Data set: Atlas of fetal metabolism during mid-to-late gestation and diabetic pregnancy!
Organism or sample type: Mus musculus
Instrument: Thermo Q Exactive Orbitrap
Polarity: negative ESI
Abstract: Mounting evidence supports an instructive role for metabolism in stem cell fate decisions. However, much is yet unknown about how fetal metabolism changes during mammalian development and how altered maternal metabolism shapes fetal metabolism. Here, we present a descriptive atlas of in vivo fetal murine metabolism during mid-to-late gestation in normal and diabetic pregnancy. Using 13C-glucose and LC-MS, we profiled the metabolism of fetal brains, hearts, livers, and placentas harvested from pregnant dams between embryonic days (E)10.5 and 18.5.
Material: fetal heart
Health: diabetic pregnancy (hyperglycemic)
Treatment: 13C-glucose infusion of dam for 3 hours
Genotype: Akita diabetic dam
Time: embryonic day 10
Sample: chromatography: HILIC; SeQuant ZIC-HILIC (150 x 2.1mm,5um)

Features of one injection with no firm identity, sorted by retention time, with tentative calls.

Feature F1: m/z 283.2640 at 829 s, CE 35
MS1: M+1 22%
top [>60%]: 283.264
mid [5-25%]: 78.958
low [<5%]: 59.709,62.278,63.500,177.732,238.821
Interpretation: Ion formula probably C18H35O2-. This scan alone may not settle the call.

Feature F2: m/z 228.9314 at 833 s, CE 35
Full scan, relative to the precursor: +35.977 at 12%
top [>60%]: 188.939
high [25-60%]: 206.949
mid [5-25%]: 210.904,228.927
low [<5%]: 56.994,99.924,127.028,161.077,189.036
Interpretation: Reads as inorganic or metal-containing ion.

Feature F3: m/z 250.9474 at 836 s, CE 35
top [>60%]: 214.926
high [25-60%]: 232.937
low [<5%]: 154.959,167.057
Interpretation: Reads as inorganic or metal-containing ion.

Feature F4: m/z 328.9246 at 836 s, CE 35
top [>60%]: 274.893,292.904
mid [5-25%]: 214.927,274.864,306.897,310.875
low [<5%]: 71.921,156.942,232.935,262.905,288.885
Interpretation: Reads as inorganic or metal-containing ion.

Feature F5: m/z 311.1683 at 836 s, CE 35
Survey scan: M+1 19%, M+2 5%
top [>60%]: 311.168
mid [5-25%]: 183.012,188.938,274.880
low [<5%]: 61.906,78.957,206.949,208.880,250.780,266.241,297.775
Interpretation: The ion is C17H27O3S-. This scan alone may not settle the call.

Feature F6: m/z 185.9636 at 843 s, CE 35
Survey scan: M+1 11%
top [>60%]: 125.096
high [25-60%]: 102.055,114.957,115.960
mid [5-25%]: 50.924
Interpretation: Reads as inorganic or metal-containing ion. This scan alone may not settle the call.

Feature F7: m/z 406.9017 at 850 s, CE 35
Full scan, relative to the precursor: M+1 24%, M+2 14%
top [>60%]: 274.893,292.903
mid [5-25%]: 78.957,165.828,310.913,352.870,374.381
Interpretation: Reads as inorganic or metal-containing ion.

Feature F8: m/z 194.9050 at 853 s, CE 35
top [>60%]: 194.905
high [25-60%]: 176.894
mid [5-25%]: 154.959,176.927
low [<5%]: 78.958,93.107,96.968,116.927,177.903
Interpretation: Reads as inorganic or metal-containing ion.

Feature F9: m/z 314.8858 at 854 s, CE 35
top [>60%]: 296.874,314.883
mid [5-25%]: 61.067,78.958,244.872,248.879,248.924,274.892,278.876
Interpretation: Reads as inorganic or metal-containing ion. This scan alone may not settle the call.

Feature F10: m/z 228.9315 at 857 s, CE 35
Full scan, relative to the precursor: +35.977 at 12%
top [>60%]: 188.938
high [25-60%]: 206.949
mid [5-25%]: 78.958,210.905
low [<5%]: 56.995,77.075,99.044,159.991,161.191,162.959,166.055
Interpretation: Reads as inorganic or metal-containing ion.

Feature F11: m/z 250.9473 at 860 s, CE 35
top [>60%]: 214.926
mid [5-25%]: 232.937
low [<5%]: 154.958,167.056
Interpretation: Reads as inorganic or metal-containing ion.

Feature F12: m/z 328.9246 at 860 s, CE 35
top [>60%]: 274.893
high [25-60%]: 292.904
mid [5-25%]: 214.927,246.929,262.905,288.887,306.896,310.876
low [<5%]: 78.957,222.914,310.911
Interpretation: Reads as inorganic or metal-containing ion.

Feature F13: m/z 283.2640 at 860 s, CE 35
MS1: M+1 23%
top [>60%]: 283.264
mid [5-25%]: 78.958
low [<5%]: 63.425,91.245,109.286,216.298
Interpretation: The ion is C18H35O2-. This scan alone may not settle the call.

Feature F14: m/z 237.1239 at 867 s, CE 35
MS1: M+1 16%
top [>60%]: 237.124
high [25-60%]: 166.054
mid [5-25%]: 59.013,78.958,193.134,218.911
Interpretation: Ion formula probably C12H17N2O3-. This scan alone may not settle the call.

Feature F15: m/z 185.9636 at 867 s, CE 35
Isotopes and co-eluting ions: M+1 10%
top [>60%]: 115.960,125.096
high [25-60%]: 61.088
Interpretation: Reads as inorganic or metal-containing ion. This scan alone may not settle the call.

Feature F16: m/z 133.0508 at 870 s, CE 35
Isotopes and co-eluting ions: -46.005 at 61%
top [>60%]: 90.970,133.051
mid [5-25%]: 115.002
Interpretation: Ion formula probably C5H9O4-. This scan alone may not settle the call.

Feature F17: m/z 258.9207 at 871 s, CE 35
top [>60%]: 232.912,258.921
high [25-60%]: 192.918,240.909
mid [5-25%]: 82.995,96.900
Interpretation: Reads as inorganic or metal-containing ion.

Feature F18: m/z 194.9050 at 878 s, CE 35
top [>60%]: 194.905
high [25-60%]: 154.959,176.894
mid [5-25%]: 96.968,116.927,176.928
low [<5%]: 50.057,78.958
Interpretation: Reads as inorganic or metal-containing ion. The spectrum may be mixed.

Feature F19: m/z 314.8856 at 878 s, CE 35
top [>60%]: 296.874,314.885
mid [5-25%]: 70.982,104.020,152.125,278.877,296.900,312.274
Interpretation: Reads as inorganic or metal-containing ion.

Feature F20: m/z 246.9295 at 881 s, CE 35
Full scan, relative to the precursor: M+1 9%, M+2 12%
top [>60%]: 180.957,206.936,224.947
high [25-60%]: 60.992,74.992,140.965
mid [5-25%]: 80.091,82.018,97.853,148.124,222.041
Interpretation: Reads as inorganic or metal-containing ion.

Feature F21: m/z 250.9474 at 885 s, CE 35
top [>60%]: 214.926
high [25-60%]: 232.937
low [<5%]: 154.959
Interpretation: Reads as inorganic or metal-containing ion.

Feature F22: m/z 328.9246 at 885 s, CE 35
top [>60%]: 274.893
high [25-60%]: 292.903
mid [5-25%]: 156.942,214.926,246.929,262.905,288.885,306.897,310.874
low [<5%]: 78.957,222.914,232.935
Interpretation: Reads as inorganic or metal-containing ion.

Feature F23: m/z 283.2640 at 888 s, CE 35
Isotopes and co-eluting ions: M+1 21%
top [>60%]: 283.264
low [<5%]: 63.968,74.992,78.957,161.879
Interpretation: Ion formula probably C18H35O2-.

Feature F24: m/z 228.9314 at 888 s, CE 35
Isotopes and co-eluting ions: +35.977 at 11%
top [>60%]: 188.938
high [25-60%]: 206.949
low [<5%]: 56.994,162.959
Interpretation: Reads as inorganic or metal-containing ion.

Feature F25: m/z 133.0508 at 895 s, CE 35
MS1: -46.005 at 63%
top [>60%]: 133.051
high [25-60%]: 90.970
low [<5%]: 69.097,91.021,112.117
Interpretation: Ion formula probably C5H9O4-.
